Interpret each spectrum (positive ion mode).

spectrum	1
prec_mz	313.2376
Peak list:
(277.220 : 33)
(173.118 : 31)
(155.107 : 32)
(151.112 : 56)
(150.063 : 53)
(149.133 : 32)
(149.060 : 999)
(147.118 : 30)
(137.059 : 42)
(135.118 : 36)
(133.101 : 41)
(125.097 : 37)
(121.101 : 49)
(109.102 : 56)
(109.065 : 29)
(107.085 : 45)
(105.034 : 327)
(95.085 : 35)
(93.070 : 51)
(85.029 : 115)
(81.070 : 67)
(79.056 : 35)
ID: C18H33O4+; most likely C18H32O4 as [M+H]+. No structure assigned. A better scan would help confirm this. (p = 0.78). Observed at 282 s.
Assigned peaks: 151.112 C10H15O+ loss of C8H18O3; 149.060 C9H9O2+ loss of C9H24O2; 137.059 C8H9O2+ loss of C10H24O2; 133.101 C10H13+ loss of C8H20O4; 121.101 C9H13+ loss of C9H20O4; 109.102 C8H13+; 107.085 C8H11+; 105.034 C7H5O+; 93.070 C7H9+; 85.029 C4H5O2+; 81.070 C6H9+

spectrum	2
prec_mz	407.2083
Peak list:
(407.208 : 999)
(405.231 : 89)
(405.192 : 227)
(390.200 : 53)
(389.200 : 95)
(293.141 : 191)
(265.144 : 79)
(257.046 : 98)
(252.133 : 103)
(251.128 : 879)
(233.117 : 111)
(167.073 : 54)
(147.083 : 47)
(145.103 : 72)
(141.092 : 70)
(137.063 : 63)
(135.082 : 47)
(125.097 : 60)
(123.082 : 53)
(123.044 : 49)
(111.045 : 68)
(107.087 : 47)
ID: Best ion formula, uncertain: C20H32NaO7+. (p = 0.69). Observed at 249 s.
Assigned peaks: 407.208 C20H32NaO7+ (precursor); 293.141 C16H21O5+ loss of C4H11NaO2; 167.073 C9H11O3+; 145.103 C11H13+; 141.092 C8H13O2+; 135.082 C9H11O+; 125.097 C8H13O+; 123.082 C8H11O+; 111.045 C6H7O2+; 107.087 C8H11+

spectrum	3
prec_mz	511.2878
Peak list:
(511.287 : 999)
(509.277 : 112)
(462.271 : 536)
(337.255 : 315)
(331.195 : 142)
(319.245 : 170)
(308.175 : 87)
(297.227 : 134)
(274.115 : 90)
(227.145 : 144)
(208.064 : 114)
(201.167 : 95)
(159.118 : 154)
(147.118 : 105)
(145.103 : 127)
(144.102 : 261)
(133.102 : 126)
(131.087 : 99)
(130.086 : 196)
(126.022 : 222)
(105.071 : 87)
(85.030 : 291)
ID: Low-mass fragments fit 133.102 C10H13+, 131.087 C10H11+, 85.030 C4H5O2+. Formula candidates: C26H43N2O6S+ 0.13. Observed at 265 s.

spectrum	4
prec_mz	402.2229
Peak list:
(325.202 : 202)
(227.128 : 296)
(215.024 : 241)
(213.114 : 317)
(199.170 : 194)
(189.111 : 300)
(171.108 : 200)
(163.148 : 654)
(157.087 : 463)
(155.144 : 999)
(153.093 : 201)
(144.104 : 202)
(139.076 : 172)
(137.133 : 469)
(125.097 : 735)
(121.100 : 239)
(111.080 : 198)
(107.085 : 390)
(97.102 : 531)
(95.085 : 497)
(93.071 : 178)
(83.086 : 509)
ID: Low-mass fragments fit 144.104 C7H14NO2+, 97.102 C7H13+, 93.071 C7H9+, 83.086 C6H11+. Observed at 275 s.

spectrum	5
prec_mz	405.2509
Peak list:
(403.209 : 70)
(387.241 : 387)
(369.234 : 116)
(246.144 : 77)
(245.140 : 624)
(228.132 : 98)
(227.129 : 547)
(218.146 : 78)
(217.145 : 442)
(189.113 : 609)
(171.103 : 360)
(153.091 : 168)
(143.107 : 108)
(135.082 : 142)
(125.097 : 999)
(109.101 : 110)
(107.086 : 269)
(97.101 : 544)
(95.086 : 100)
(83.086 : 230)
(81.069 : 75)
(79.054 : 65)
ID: Best ion formula, uncertain: C20H37O8+. Observed at 282 s.
Assigned peaks: 387.241 C20H35O7+ loss of H2O; 245.140 C12H21O5+ loss of C8H16O3; 227.129 C12H19O4+ loss of C8H18O4; 217.145 C11H21O4+ loss of C9H16O4; 189.113 C9H17O4+; 171.103 C9H15O3+; 153.091 C9H13O2+; 143.107 C8H15O2+; 135.082 C9H11O+; 125.097 C8H13O+; 109.101 C8H13+; 107.086 C8H11+; 97.101 C7H13+; 95.086 C7H11+; 83.086 C6H11+; 81.069 C6H9+; 79.054 C6H7+

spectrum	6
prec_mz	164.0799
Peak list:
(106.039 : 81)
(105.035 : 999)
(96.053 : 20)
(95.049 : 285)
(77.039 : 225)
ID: The ion is C10H11O2+. What was isolated is the M+1 isotope of that ion. (p = 0.97). Observed at 273 s.

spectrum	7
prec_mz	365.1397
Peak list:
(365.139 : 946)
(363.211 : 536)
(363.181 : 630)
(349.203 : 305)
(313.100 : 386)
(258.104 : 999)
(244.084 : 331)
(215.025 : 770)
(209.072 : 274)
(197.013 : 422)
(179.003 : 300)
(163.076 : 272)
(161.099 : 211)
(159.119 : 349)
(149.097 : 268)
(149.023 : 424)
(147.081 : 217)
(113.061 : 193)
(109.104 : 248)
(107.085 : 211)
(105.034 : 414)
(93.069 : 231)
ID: The ion is C20H22NaO5+. This ion alone may not settle the call. Observed at 270 s.

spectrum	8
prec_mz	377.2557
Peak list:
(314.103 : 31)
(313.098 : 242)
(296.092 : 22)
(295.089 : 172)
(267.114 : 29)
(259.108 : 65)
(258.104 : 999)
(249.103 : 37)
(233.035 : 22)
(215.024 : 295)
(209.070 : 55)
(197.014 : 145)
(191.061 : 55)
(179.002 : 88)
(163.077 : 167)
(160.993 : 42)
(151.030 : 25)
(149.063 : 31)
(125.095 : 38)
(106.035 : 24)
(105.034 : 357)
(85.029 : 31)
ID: Best ion formula, uncertain: C19H37O7+. A better scan would help confirm this. Much of the strong signal is not assigned to this ion. Observed at 270 s.

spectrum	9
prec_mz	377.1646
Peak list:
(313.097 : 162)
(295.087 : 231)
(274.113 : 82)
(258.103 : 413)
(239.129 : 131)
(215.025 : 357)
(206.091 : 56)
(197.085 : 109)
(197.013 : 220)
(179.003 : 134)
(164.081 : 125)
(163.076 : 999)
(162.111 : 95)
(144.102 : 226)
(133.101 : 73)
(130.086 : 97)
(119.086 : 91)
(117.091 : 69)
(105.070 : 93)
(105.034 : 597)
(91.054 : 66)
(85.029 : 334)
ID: Formula candidates: C21H21N4O3+ 0.10. Observed at 279 s.

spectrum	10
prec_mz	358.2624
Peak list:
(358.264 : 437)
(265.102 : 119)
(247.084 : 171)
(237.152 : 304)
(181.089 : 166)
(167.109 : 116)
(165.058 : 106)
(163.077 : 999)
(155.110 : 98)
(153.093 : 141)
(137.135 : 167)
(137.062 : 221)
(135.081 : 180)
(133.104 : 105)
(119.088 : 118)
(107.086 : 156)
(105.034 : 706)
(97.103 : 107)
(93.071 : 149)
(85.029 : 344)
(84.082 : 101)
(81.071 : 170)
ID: C19H36NO5+; most likely C19H35NO5 as [M+H]+. No structure assigned. A better scan would help confirm this. (p = 0.71). Observed at 252 s.
Assigned peaks: 358.264 C19H36NO5+ (precursor); 167.109 C10H15O2+ loss of C9H21NO3; 163.077 C10H11O2+ loss of C9H25NO3; 153.093 C9H13O2+; 137.062 C8H9O2+; 135.081 C9H11O+; 119.088 C9H11+; 107.086 C8H11+; 105.034 C7H5O+; 97.103 C7H13+; 93.071 C7H9+; 85.029 C4H5O2+; 84.082 C5H10N+; 81.071 C6H9+

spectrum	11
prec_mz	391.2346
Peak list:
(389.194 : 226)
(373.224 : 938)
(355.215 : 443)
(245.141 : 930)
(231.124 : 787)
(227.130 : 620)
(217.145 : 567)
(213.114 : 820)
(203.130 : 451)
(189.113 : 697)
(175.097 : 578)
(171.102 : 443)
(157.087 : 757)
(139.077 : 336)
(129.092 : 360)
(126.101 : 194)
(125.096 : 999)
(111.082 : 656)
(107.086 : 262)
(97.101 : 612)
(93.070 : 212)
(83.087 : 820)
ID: Mass differences fit H2O to 373.224, 2 H2O to 355.215. Low-mass fragments fit 107.086 C8H11+, 97.101 C7H13+, 83.087 C6H11+. Observed at 265 s.

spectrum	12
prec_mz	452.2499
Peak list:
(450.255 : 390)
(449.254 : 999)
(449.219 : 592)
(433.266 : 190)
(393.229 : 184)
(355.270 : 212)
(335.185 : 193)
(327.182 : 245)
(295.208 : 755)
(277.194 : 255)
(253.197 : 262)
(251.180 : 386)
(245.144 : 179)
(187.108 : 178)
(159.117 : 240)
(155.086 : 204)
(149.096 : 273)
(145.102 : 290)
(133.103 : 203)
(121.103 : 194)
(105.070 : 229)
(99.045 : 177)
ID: Best ion formula, uncertain: C24H38NO5S+. A better scan would help confirm this. (p = 0.73). Observed at 269 s.
Assigned peaks: 327.182 C21H27OS+ loss of C3H11NO4; 277.194 C21H25+ loss of C3H13NO5S; 253.197 C19H25+ loss of C5H13NO5S; 251.180 C19H23+; 159.117 C12H15+; 155.086 C12H11+; 149.096 C10H13O+; 145.102 C11H13+; 133.103 C10H13+; 121.103 C9H13+; 105.070 C8H9+; 99.045 C5H7O2+

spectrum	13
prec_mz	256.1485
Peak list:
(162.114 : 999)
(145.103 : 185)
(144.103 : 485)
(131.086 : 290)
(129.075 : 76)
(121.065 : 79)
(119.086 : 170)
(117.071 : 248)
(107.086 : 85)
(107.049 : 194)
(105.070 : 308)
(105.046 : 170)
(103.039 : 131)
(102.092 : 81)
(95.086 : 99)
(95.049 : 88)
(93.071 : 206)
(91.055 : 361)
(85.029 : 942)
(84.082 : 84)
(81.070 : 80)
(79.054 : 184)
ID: Low-mass fragments fit 93.071 C7H9+, 84.082 C5H10N+. Observed at 263 s.

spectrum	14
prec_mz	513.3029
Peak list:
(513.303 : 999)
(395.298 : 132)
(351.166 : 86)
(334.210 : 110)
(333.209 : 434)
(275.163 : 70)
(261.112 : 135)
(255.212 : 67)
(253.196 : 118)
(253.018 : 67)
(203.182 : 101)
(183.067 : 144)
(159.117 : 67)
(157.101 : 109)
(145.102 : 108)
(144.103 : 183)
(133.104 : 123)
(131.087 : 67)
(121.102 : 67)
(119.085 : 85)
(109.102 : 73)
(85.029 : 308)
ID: Low-mass fragments fit 121.102 C9H13+, 109.102 C8H13+, 85.029 C4H5O2+. Formula candidates: C26H45N2O6S+ 0.19. Observed at 272 s.

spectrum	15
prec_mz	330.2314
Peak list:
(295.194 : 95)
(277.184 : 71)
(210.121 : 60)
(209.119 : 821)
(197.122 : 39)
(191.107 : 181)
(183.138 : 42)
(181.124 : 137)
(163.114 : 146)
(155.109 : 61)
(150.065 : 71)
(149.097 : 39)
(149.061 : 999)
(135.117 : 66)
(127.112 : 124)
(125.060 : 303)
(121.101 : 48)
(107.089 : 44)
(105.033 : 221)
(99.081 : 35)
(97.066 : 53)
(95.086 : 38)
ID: C17H32NO5+; most likely C17H28O5 as [M+NH4]+. No structure assigned. A better scan would help confirm this. (p = 0.75). Observed at 260 s.
Assigned peaks: 295.194 C17H27O4+ loss of H2O + NH3; 277.184 C17H25O3+ loss of 2 H2O + NH3; 183.138 C11H19O2+ loss of C6H13NO3; 181.124 C11H17O2+ loss of C6H15NO3; 163.114 C11H15O+ loss of C6H17NO4; 155.109 C9H15O2+ loss of C8H17NO3; 149.061 C9H9O2+ loss of C8H23NO3; 135.117 C10H15+ loss of C7H17NO5; 127.112 C8H15O+; 125.060 C7H9O2+; 121.101 C9H13+; 105.033 C7H5O+; 97.066 C6H9O+

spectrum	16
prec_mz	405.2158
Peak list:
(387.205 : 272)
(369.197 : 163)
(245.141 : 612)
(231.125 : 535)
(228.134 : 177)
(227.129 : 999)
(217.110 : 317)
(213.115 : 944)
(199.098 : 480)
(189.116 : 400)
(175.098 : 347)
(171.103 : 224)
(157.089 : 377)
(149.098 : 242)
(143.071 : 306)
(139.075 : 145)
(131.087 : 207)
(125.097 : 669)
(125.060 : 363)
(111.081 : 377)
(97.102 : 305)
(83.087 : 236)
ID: Best ion formula, uncertain: C19H33O9+. Observed at 262 s.
Assigned peaks: 387.205 C19H31O8+ loss of H2O; 369.197 C19H29O7+ loss of 2 H2O; 245.141 C12H21O5+ loss of C7H12O4; 231.125 C11H19O5+ loss of C8H14O4; 227.129 C12H19O4+ loss of C7H14O5; 217.110 C10H17O5+ loss of C9H16O4; 213.115 C11H17O4+ loss of C8H16O5; 199.098 C10H15O4+; 175.098 C8H15O4+; 171.103 C9H15O3+; 149.098 C10H13O+; 143.071 C7H11O3+; 139.075 C8H11O2+; 131.087 C10H11+; 125.097 C8H13O+; 125.060 C7H9O2+; 111.081 C7H11O+; 97.102 C7H13+; 83.087 C6H11+

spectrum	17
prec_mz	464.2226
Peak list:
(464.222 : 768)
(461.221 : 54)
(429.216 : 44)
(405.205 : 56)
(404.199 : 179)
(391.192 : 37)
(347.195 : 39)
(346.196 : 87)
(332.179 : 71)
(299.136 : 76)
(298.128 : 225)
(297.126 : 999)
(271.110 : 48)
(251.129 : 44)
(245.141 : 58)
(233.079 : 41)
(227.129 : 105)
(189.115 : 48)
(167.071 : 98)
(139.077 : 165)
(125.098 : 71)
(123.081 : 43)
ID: C26H30N3O5+; most likely C26H29N3O5 as [M+H]+. No structure assigned. A better scan would help confirm this. (p = 0.78). Observed at 258 s.
Assigned peaks: 464.222 C26H30N3O5+ (precursor); 404.199 C24H26N3O3+ loss of C2H4O2; 346.196 C22H24N3O+ loss of C4H6O4; 332.179 C21H22N3O+ loss of C5H8O4; 271.110 C15H15N2O3+ loss of C11H15NO2; 251.129 C14H19O4+; 245.141 C12H21O5+; 227.129 C12H19O4+; 189.115 C9H17O4+; 167.071 C9H11O3+; 139.077 C8H11O2+; 125.098 C8H13O+; 123.081 C8H11O+

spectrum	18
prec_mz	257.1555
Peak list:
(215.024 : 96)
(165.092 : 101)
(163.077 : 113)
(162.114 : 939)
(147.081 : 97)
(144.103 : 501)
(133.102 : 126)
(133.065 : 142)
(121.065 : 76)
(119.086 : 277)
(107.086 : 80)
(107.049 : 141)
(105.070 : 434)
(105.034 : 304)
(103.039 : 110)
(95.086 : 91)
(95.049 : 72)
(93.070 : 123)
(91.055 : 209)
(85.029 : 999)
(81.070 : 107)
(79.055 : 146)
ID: The ion is C17H21O2+. A better scan would help confirm this. (p = 0.95). Observed at 279 s.
Assigned peaks: 165.092 C10H13O2+ loss of C7H8; 163.077 C10H11O2+ loss of C7H10; 147.081 C10H11O+ loss of C7H10O; 133.102 C10H13+ loss of C7H8O2; 133.065 C9H9O+ loss of C8H12O; 121.065 C8H9O+ loss of C9H12O; 119.086 C9H11+ loss of C8H10O2; 107.086 C8H11+ loss of C9H10O2; 107.049 C7H7O+ loss of C10H14O; 105.070 C8H9+ loss of C9H12O2; 105.034 C7H5O+ loss of C10H16O; 95.086 C7H11+ loss of C10H10O2; 95.049 C6H7O+ loss of C11H14O; 93.070 C7H9+ loss of C10H12O2; 91.055 C7H7+ loss of C10H14O2; 85.029 C4H5O2+ loss of C13H16; 81.070 C6H9+ loss of C11H12O2; 79.055 C6H7+ loss of C11H14O2

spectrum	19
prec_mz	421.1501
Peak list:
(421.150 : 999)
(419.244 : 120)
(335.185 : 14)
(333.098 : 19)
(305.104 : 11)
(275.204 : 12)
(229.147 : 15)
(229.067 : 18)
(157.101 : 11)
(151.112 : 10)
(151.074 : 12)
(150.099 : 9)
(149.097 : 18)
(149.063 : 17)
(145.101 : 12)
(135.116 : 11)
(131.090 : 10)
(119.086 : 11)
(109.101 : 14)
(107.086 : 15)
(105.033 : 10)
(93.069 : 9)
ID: Best ion formula, uncertain: C19H26NaO9+. A better scan would help confirm this. Observed at 269 s.

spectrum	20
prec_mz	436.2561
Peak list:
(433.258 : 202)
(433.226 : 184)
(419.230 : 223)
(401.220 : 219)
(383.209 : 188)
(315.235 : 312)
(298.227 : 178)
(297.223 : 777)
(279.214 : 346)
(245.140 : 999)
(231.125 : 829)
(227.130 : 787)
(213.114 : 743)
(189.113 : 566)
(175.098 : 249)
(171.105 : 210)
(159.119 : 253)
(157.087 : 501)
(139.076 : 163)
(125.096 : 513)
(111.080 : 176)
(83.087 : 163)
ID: The ion is C20H38NO9+. A better scan would help confirm this. (p = 0.95). Observed at 275 s.
Assigned peaks: 419.230 C20H35O9+ loss of NH3; 401.220 C20H33O8+ loss of H2O + NH3; 383.209 C20H31O7+ loss of 2 H2O + NH3; 245.140 C12H21O5+ loss of C8H17NO4; 231.125 C11H19O5+; 227.130 C12H19O4+; 213.114 C11H17O4+; 189.113 C9H17O4+; 175.098 C8H15O4+; 159.119 C12H15+; 157.087 C8H13O3+; 139.076 C8H11O2+; 125.096 C8H13O+; 111.080 C7H11O+; 83.087 C6H11+

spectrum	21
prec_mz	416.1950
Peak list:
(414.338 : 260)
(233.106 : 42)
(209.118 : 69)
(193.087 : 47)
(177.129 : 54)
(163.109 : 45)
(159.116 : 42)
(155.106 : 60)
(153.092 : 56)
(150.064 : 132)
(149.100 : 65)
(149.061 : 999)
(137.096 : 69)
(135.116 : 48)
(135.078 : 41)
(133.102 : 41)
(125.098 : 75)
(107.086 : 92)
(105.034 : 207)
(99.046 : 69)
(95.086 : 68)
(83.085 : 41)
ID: C19H30NO9+; most likely C19H26O9 as [M+NH4]+. No structure assigned. Class: Benzene and substituted derivatives. A better scan would help confirm this. (p = 0.91). Observed at 270 s.
Possible structures for C19H26O9 [M+NH4]+ (probability): O=C(O)CCC(=O)OCCOCCOCCOCCOC(=O)c1ccccc1 (in silico), p=0.19; not listed, p=0.81
Assigned peaks: 209.118 C12H17O3+; 193.087 C11H13O3+; 177.129 C12H17O+; 153.092 C9H13O2+; 149.061 C9H9O2+; 137.096 C9H13O+; 135.116 C10H15+; 133.102 C10H13+; 125.098 C8H13O+; 107.086 C8H11+; 105.034 C7H5O+; 99.046 C5H7O2+; 95.086 C7H11+; 83.085 C6H11+

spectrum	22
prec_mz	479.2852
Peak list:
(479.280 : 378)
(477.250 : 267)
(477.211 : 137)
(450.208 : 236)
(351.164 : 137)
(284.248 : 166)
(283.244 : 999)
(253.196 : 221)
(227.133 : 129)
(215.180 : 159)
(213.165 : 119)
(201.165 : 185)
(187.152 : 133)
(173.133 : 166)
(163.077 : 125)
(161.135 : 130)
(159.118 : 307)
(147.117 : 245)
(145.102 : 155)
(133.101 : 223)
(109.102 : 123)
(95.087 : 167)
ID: Low-mass fragments fit 159.118 C12H15+, 109.102 C8H13+, 95.087 C7H11+. Observed at 268 s.

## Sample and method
Sample origin: Homo sapiens
Instrument: maXis
Preparation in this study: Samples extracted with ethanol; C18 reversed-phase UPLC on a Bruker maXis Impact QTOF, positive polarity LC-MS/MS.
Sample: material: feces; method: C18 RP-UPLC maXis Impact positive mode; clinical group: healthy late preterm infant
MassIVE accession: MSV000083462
